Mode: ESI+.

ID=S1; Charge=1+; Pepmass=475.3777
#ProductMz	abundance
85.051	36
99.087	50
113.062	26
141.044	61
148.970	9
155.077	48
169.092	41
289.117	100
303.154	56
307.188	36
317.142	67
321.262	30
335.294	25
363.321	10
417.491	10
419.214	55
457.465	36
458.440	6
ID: The ion is C30H51O4+. A better scan would help confirm this. Much of the strong signal is not assigned to this ion. RT = 51.2 min

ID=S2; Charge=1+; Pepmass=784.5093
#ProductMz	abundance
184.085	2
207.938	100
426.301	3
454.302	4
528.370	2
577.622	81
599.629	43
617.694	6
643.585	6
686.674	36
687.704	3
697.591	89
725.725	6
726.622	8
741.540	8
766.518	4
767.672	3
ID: The ion is C40H76NNaO10P+. This ion alone may not settle the call. Much of the strong signal is not assigned to this ion. RT = 49.8 min

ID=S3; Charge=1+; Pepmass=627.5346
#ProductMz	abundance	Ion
91.054	18	C7H7+
93.070	11	C7H9+
95.085	36	C7H11+
97.101	13	C7H13+
105.070	11	C8H9+
107.085	8	C8H11+
109.101	19	C8H13+
117.070	8	C9H9+
119.086	22	C9H11+
123.117	13	C9H15+
133.101	18	C10H13+
147.116	9	C11H15+
203.180	19	C15H23+
269.229	7
314.342	77
341.305	100	C21H41O3+
395.316	12	C24H43O4+
627.534	49	C41H71O4+ (precursor)
ID: Tentative composition C41H71O4+. RT = 50.3 min

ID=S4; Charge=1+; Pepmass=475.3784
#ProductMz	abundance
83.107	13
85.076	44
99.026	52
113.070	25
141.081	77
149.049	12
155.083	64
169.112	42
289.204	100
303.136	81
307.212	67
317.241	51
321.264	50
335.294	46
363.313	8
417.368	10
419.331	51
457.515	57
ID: The ion is C30H51O4+. A better scan would help confirm this. Much of the strong signal is not assigned to this ion. RT = 50.2 min

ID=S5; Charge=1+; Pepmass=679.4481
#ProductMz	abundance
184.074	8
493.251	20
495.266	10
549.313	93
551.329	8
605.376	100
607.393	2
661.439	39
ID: Formula candidates: C32H63N4O11+ (100% of fragment height). Mass differences fit H2O to 661.439. RT = 49.7 min

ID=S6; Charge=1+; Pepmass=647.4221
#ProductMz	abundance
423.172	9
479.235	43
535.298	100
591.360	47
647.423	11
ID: Formula candidates: C41H60O4P+ (100% of fragment height); C31H59N4O10+ (100% of fragment height). Mass differences fit C4H8 to 591.360. RT = 50.6 min

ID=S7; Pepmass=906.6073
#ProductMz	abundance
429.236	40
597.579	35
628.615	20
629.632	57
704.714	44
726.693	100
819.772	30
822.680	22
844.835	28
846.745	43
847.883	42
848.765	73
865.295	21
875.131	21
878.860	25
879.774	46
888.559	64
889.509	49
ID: Tentative composition C47H89NO13P+. A better scan would help confirm this. Much of the strong signal is not assigned to this ion. RT = 50.6 min

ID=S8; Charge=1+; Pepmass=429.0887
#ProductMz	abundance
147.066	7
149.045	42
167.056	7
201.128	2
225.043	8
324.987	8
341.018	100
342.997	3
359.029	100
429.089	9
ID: Likely siloxane background ion. Confidence 0.95. RT = 50.0 min

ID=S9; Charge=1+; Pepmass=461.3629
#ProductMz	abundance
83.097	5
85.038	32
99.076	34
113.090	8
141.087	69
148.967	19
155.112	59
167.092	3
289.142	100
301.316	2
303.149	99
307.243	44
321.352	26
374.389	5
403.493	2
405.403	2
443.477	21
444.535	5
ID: The ion is C29H49O4+. A better scan would help confirm this. Much of the strong signal is not assigned to this ion. RT = 51.0 min

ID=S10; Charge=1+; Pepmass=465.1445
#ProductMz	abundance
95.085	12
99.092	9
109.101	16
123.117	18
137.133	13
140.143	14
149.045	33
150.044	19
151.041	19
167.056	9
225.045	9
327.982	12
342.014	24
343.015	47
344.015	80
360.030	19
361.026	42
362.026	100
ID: Small ions: 149.045 C5H9O5+, 140.143 C9H18N+, 137.133 C10H17+, 123.117 C9H15+, 109.101 C8H13+, 99.092 C5H11N2+, 95.085 C7H11+. RT = 50.0 min

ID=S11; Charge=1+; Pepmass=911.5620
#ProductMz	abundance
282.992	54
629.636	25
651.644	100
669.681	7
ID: C47H85NaO13P+; most likely C47H85O13P as [M+Na]+. No structure assigned. A better scan would help confirm this. Confidence 0.74. RT = 50.7 min

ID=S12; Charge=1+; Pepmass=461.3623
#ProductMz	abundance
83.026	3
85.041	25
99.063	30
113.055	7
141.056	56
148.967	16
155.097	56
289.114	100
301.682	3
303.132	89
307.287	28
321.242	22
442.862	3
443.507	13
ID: The ion is C29H49O4+. A better scan would help confirm this. Much of the strong signal is not assigned to this ion. RT = 49.9 min

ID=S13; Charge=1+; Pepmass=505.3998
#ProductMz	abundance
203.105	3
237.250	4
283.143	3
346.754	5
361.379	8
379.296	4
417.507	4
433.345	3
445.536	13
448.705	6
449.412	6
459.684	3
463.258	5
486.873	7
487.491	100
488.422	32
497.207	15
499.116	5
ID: The ion is C30H53N2O4+. A better scan would help confirm this. Much of the strong signal is not assigned to this ion. RT = 50.5 min

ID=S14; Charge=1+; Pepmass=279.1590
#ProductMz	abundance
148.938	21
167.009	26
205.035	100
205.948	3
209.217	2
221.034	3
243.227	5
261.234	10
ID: The ion is C16H23O4+. A better scan would help confirm this. Much of the strong signal is not assigned to this ion. RT = 51.3 min

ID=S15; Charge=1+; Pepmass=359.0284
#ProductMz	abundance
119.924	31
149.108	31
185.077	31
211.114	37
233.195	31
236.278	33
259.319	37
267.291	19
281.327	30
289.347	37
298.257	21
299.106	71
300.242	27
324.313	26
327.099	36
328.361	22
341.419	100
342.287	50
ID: Small ions: 149.108 C9H13N2+. RT = 50.1 min

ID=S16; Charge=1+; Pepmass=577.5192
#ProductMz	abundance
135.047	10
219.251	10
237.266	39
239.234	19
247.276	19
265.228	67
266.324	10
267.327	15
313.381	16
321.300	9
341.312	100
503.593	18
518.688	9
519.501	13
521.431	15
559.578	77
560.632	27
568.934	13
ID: The ion is C37H69O4+. A better scan would help confirm this. Much of the strong signal is not assigned to this ion. RT = 51.2 min

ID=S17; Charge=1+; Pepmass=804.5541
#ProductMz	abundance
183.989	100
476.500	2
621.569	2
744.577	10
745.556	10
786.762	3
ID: Tentative composition C46H79NO8P+. RT = 50.1 min

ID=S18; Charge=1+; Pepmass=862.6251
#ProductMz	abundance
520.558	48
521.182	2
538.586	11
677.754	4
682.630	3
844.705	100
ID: Tentative composition C46H88NO13+. A better scan would help confirm this. Much of the strong signal is not assigned to this ion. RT = 50.4 min

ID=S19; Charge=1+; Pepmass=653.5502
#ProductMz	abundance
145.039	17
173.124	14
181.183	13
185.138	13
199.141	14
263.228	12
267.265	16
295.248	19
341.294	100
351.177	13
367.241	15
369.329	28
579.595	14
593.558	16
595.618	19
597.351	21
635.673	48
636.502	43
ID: The ion is C43H73O4+. A better scan would help confirm this. Much of the strong signal is not assigned to this ion. RT = 51.2 min

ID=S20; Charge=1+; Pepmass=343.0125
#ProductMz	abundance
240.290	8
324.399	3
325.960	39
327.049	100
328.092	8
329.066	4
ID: Likely inorganic or metal-containing ion. A better scan would help confirm this. Confidence 0.77. RT = 50.1 min

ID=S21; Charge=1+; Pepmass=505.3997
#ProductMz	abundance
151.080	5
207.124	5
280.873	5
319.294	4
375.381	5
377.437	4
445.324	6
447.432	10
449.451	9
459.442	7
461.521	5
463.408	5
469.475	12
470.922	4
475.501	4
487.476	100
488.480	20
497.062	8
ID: Tentative composition C30H53N2O4+. A better scan would help confirm this. Much of the strong signal is not assigned to this ion. RT = 51.7 min

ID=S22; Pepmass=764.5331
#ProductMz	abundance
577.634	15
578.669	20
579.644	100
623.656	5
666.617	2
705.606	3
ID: Tentative composition C40H77NO10P+. What was isolated is the M+2 isotope of that ion. RT = 49.8 min

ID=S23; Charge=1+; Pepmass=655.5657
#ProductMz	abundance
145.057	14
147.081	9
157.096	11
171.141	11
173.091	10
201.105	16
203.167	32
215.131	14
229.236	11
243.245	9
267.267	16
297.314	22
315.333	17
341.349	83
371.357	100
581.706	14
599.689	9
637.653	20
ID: The ion is C43H75O4+. A better scan would help confirm this. Much of the strong signal is not assigned to this ion. RT = 51.9 min

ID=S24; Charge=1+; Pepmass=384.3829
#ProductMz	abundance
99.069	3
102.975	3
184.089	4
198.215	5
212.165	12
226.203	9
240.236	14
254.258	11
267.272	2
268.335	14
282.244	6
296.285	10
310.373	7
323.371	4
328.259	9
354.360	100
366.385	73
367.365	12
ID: Tentative composition C24H50NO2+. RT = 49.7 min

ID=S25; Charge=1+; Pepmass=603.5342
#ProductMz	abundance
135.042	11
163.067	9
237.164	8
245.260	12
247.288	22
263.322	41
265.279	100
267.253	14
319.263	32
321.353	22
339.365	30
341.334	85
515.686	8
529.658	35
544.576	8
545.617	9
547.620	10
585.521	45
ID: Tentative composition C39H71O4+. RT = 51.0 min

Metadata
Species: Homo sapiens
Instrument: LTQ Orbitrap Velos
Study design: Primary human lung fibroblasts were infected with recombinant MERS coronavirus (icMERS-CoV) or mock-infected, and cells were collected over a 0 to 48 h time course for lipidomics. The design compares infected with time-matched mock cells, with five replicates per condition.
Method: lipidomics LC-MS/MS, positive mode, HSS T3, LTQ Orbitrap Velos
Treatment: mock infection (no virus)
Material: primary lung fibroblasts
Time: 0 h
Study: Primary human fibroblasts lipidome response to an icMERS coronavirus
